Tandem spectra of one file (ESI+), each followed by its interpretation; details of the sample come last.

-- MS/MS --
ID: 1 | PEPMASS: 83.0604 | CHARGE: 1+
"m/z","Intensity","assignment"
"55.0548","11",""
"56.0499","100","C3H6N+ loss of HCN"
"56.9653","20",""
"60.9581","17",""
"71.0293","36",""
"72.0286","7",""
"74.0972","7",""
"80.0351","10",""
"83.0605","72","precursor"
Assignment: Tentatively Fomepizole, Cc1cn[nH]c1 (C4H6N2, [M+H]+). A better scan would help confirm this. Elutes at 4.3 min.
Possible structures for C4H6N2 [M+H]+ (probability): Fomepizole, Cc1cn[nH]c1, p=62% | 4-methylimidazole, Cc1cnc[nH]1, p=6% | other, p=32%

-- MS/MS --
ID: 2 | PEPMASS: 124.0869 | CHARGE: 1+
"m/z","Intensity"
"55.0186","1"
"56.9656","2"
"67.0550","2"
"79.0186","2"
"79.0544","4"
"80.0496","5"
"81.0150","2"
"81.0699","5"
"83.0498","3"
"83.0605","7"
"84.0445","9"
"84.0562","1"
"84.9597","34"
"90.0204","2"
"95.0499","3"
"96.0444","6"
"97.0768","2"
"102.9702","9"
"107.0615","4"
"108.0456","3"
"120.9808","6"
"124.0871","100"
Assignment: Best ion formula, uncertain: C6H10N3+. This spectrum alone may not be enough to confirm it. Elutes at 4.3 min.

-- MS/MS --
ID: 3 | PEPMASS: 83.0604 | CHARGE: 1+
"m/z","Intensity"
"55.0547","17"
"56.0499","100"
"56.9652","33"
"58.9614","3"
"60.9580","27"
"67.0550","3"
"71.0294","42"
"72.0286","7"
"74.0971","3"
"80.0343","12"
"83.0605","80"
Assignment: The ion is C4H7N2+. A better scan would help confirm this. Elutes at 4.5 min.

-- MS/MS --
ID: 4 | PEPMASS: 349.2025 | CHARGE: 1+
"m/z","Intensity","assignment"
"81.0699","32","C6H9+"
"91.0542","50","C7H7+"
"95.0854","46","C7H11+"
"105.0700","24","C8H9+"
"107.0855","55","C8H11+"
"109.1012","36","C8H13+"
"121.1014","32","C9H13+"
"133.1012","24","C10H13+"
"135.1169","29","C10H15+"
"145.1014","27","C11H13+"
"147.1171","32","C11H15+"
"149.0963","26","C10H13O+"
"159.1175","25","C12H15+"
"167.1068","68","C10H15O2+"
"173.1326","31","C13H17+"
"239.1789","25","C18H23+"
"257.1888","38","C18H25O+ loss of C2H4O4"
"259.2048","26","C18H27O+ loss of C2H2O4"
"269.1892","39","C19H25O+ loss of CH4O4"
"285.1844","90","C19H25O2+ loss of CH2O2 + H2O"
"287.1997","47","C19H27O2+ loss of CH2O3"
"303.1945","100","C19H27O3+ loss of CH2O2"
"304.1982","27",""
"305.2105","58","C19H29O3+ loss of CO2"
"315.2004","42",""
"331.1897","41","C20H27O4+ loss of H2O"
"333.2058","47",""
"349.2009","52","precursor"
Assignment: Likely formula C20H28O5 ([M+H]+, ion C20H29O5+). Elutes at 4.5 min.

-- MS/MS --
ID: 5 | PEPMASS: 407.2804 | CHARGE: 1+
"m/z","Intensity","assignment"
"81.0699","27","C6H9+"
"93.0698","17","C7H9+"
"95.0854","25","C7H11+"
"105.0711","13","C8H9+"
"107.0491","59","C7H7O+"
"107.0854","21","C8H11+"
"109.1012","21","C8H13+"
"119.0854","14","C9H11+"
"121.1012","24","C9H13+"
"126.0220","53",""
"131.0858","14","C10H11+"
"133.1012","16","C10H13+"
"135.1173","15","C10H15+"
"145.1016","12","C11H13+"
"147.1168","15","C11H15+"
"159.1167","21","C12H15+"
"161.1322","12","C12H17+"
"185.1323","13","C14H17+"
"199.1485","14","C15H19+"
"213.1639","18","C16H21+"
"313.0692","13",""
"335.2367","26","C24H31O+ loss of H8O4"
"353.2470","61","C24H33O2+ loss of 3 H2O"
"354.2496","18",""
"355.2628","100",""
"371.2581","29","C24H35O3+ loss of 2 H2O"
"373.2747","22",""
"389.2698","13","C24H37O4+ loss of H2O"
Assignment: The ion is C24H39O5+. Elutes at 4.6 min.

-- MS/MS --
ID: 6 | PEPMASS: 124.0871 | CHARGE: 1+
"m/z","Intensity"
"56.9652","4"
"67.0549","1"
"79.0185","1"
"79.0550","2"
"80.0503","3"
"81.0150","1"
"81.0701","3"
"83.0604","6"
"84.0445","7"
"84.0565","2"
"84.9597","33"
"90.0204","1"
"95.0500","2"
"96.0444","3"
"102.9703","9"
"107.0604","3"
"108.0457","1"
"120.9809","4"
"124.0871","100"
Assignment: Best ion formula, uncertain: C6H10N3+. This spectrum alone may not be enough to confirm it. Elutes at 4.7 min.

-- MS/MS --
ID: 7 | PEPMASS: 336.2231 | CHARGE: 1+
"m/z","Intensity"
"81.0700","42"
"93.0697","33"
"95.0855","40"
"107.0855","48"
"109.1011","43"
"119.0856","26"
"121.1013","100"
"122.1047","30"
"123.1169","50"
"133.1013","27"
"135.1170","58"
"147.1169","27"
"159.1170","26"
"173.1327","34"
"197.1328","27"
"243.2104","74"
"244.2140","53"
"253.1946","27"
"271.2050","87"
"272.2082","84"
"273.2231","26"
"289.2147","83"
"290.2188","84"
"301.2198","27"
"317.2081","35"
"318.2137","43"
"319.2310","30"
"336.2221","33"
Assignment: Likely formula C20H30O4 ([M+H]+, ion C20H31O4+). What was isolated is the M+1 isotope of that ion. Elutes at 4.7 min.

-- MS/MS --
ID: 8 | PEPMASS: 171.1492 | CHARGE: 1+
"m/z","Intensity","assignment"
"55.0547","7","C4H7+"
"67.0546","3",""
"69.0705","4","C5H9+"
"72.0446","54","C3H6NO+ loss of C6H13N"
"81.0707","4","C6H9+ loss of C3H10N2O"
"83.0856","16","C6H11+ loss of C3H8N2O"
"86.0973","5","C5H12N+ loss of C4H7NO"
"89.0709","84","C3H9N2O+ loss of C6H10"
"97.1021","4","C7H13+ loss of C2H6N2O"
"109.1021","6","C8H13+ loss of CH6N2O"
"122.0208","5",""
"125.0977","4",""
"131.0872","6",""
"143.0876","4",""
"148.9770","7",""
"150.0159","6",""
"171.1492","100","precursor"
Assignment: Likely formula C9H18N2O ([M+H]+, ion C9H19N2O+). Elutes at 4.7 min.
Possible structures for C9H18N2O [M+H]+ (probability): 3-Cyclohexyl-1,1-dimethylurea, CN(C)C(=O)NC1CCCCC1, p=47% | other, p=53%

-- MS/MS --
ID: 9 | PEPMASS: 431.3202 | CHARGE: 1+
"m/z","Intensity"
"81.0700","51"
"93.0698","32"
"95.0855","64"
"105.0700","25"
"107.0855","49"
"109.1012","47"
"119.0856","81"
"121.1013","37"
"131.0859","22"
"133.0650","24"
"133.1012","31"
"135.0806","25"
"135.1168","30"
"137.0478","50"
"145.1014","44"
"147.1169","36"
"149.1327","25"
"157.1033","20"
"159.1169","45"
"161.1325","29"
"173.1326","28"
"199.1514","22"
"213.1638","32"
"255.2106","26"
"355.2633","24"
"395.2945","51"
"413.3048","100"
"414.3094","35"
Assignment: Small ions: 173.1326 C13H17+, 161.1325 C12H17+, 159.1169 C12H15+, 149.1327 C11H17+, 147.1169 C11H15+, 145.1014 C11H13+, 135.1168 C10H15+, 133.1012 C10H13+, 131.0859 C10H11+, 121.1013 C9H13+, 119.0856 C9H11+, 109.1012 C8H13+, 107.0855 C8H11+, 105.0700 C8H9+, 95.0855 C7H11+, 93.0698 C7H9+, 81.0700 C6H9+. Elutes at 4.7 min.

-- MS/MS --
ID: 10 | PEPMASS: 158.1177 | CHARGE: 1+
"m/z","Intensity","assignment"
"55.9348","30",""
"56.0499","18","C3H6N+"
"69.0702","20","C5H9+ loss of C3H7NO2"
"70.0654","11","C4H8N+ loss of C4H8O2"
"71.0498","6","C4H7O+ loss of C4H9NO"
"72.0814","6","C4H10N+ loss of C4H6O2"
"72.9379","7",""
"86.0964","42","C5H12N+ loss of C3H4O2"
"88.9691","6",""
"102.0550","20","C4H8NO2+ loss of C4H8"
"106.9929","7",""
"112.0758","17","C6H10NO+ loss of C2H6O"
"112.1121","100","C7H14N+ loss of CH2O2"
"113.0609","9","C6H9O2+ loss of C2H7N"
"113.1157","9",""
"113.9640","10",""
"114.0925","6","C6H12NO+ loss of C2H4O"
"117.0710","9",""
"125.0024","14",""
"125.9623","8",""
"128.9508","32",""
"130.1242","7",""
"131.0859","10",""
"131.9743","12",""
"135.9453","14",""
"146.9615","21",""
"153.9559","12",""
"158.1176","19","precursor"
Assignment: Likely formula C8H15NO2 ([M+H]+, ion C8H16NO2+). Elutes at 4.7 min.

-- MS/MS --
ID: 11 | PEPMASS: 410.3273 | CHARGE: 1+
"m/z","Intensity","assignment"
"67.0545","7","C5H7+"
"81.0700","20","C6H9+"
"93.0699","8","C7H9+"
"95.0854","17","C7H11+"
"105.0710","6","C8H9+"
"107.0491","7","C7H7O+"
"107.0855","13","C8H11+"
"109.1012","16","C8H13+"
"119.0871","10",""
"121.1026","11",""
"133.1030","14",""
"135.1168","18","C10H15+"
"145.1032","7",""
"147.1170","13","C11H15+"
"149.1324","9","C11H17+"
"153.0567","9",""
"161.1324","16","C12H17+"
"163.1485","7","C12H19+"
"175.1481","11","C13H19+"
"189.1666","7",""
"201.1647","7","C15H21+"
"215.1792","9","C16H23+"
"221.1569","7",""
"339.2738","13",""
"357.2785","100","C24H37O2+ loss of 2 H2O + NH3"
"358.2821","34",""
"393.1700","13",""
"394.1756","18",""
Assignment: [M+NH4]+ of C24H40O4; a weak lead is ChenoDeoxyCholic acid, CC(CCC(=O)O)C1CCC2C3C(O)CC4CC(O)CCC4(C)C3CCC12C or something close to it. Elutes at 4.7 min.

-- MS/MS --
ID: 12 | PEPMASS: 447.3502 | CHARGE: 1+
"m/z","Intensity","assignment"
"59.0608","100",""
"69.0706","10","C5H9+"
"74.0602","12",""
"81.0700","20","C6H9+"
"93.0707","11","C7H9+"
"95.0854","25","C7H11+"
"105.0709","10","C8H9+"
"107.0867","15","C8H11+"
"109.1012","21","C8H13+"
"119.0857","13","C9H11+"
"121.1013","16","C9H13+"
"131.0872","10",""
"133.0650","21","C9H9O+"
"133.1030","13",""
"137.0617","10",""
"145.1012","13","C11H13+"
"147.1189","12",""
"157.1011","13","C12H13+"
"159.1171","13","C12H15+"
"161.1326","12","C12H17+"
"166.0885","17",""
"171.1168","59","C13H15+"
"183.1193","10",""
"197.1324","17","C15H17+"
"253.1949","20",""
"321.1887","11",""
"395.3017","10",""
"412.3216","14",""
Assignment: Best ion formula, uncertain: C28H47O4+. A better scan would help confirm this. Elutes at 4.8 min.

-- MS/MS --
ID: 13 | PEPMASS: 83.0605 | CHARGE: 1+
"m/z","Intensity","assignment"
"55.0546","17",""
"56.0499","100","C3H6N+ loss of HCN"
"56.9652","21",""
"60.9581","14",""
"67.0550","3",""
"71.0293","29",""
"72.0286","9",""
"74.0972","4",""
"80.0352","11",""
"83.0604","91","precursor"
Assignment: Tentatively Fomepizole, Cc1cn[nH]c1 (C4H6N2, [M+H]+). Elutes at 4.8 min.
Possible structures for C4H6N2 [M+H]+ (probability): Fomepizole, Cc1cn[nH]c1, p=67% | 4-methylimidazole, Cc1cnc[nH]1, p=7% | other, p=26%

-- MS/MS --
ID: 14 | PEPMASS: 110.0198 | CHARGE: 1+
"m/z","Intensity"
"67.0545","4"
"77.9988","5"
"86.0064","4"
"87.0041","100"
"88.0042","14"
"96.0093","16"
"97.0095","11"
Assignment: Likely magnesium adduct ion: MgC2H4N3O+. A better scan would help confirm this. Elutes at 4.8 min.

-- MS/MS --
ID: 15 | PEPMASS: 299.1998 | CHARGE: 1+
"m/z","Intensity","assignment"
"81.0699","9","C6H9+"
"95.0854","10","C7H11+"
"105.0698","8","C8H9+"
"107.0855","12","C8H11+"
"109.1012","28","C8H13+"
"121.1012","9","C9H13+"
"123.0804","31","C8H11O+"
"131.0856","42","C10H11+"
"133.1012","13","C10H13+"
"135.1169","10","C10H15+"
"143.0855","7","C11H11+"
"145.1012","7","C11H13+"
"147.0804","7","C10H11O+"
"147.1168","27","C11H15+"
"149.0960","18","C10H13O+"
"149.1324","12","C11H17+"
"151.1116","6","C10H15O+"
"173.1324","7","C13H17+"
"175.1117","9","C12H15O+"
"183.1169","6","C14H15+"
"193.1225","6","C12H17O2+"
"213.1637","11","C16H21+ loss of C4H6O2"
"215.1792","6","C16H23+ loss of C4H4O2"
"239.1790","22","C18H23+ loss of C2H4O2"
"255.1740","21","C18H23O+ loss of C2H4O"
"255.2101","8","C19H27+ loss of CO2"
"257.1894","100","C18H25O+ loss of C2H2O"
"285.1841","13","C19H25O2+ loss of CH2"
Assignment: Best ion formula, uncertain: C20H27O2+. Elutes at 4.8 min.

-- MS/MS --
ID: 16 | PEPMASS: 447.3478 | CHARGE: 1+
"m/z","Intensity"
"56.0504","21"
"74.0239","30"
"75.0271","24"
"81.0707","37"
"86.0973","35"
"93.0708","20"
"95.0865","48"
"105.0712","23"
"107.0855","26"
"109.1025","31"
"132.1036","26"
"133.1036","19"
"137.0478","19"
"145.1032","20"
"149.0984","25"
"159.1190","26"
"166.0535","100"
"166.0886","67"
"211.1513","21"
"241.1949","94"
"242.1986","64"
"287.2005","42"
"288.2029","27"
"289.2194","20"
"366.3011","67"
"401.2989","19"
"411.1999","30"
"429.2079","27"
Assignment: Small ions: 109.1025 C8H13+, 107.0855 C8H11+, 105.0712 C8H9+, 95.0865 C7H11+, 93.0708 C7H9+, 86.0973 C5H12N+, 81.0707 C6H9+, 74.0239 C2H4NO2+, 56.0504 C3H6N+. Elutes at 5.0 min.

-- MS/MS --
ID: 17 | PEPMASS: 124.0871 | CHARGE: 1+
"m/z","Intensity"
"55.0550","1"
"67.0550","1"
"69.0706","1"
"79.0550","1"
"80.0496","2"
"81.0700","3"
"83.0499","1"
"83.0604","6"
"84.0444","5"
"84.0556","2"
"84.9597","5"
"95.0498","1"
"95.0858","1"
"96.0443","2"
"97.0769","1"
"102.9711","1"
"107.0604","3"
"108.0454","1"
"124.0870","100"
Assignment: Best ion formula, uncertain: C6H10N3+. A better scan would help confirm this. Elutes at 5.1 min.

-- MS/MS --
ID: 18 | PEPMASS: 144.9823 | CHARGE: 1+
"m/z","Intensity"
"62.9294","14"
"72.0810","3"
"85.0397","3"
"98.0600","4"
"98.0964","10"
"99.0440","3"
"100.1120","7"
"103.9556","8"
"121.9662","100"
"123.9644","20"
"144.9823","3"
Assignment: Likely inorganic or metal-containing ion. Elutes at 5.1 min.

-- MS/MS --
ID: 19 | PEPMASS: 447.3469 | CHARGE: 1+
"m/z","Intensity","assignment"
"60.0812","17",""
"67.0545","15","C5H7+"
"69.0701","13","C5H9+"
"79.0551","10","C6H7+"
"81.0700","24","C6H9+"
"83.0863","11","C6H11+"
"85.0285","63","C4H5O2+"
"91.0550","10","C7H7+"
"93.0698","19","C7H9+"
"95.0855","29","C7H11+"
"107.0856","19","C8H11+"
"109.1013","21","C8H13+"
"119.0854","12","C9H11+"
"121.1012","22","C9H13+"
"131.0874","9",""
"133.1015","18","C10H13+"
"135.1185","11",""
"145.1031","9",""
"147.1186","9",""
"149.1346","9",""
"159.1188","10",""
"165.0928","9",""
"166.0885","100",""
"167.0918","11",""
"180.1017","16",""
"291.1752","8",""
"343.1707","12",""
"344.1780","9",""
Assignment: The ion is C28H47O4+. A better scan would help confirm this. Elutes at 5.2 min.

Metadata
Organism: Mus musculus
MS platform: Q-Exactive
Preparation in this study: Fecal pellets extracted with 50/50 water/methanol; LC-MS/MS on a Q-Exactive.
Sample: material: feces; genotype: LDLR knockout; latitude and longitude as deposited: 32.84 N, 117.26 W; cage: 2; time: collection 15; medium: high-fat diet; setting: In chamber; extract: 50/50 water/methanol; dose: 8 weeks; treatment: intermittent hypoxia (IHH)
Project: Mouse Fecal Metabolites
Keywords: Mouse, Fecal, Feces
Repository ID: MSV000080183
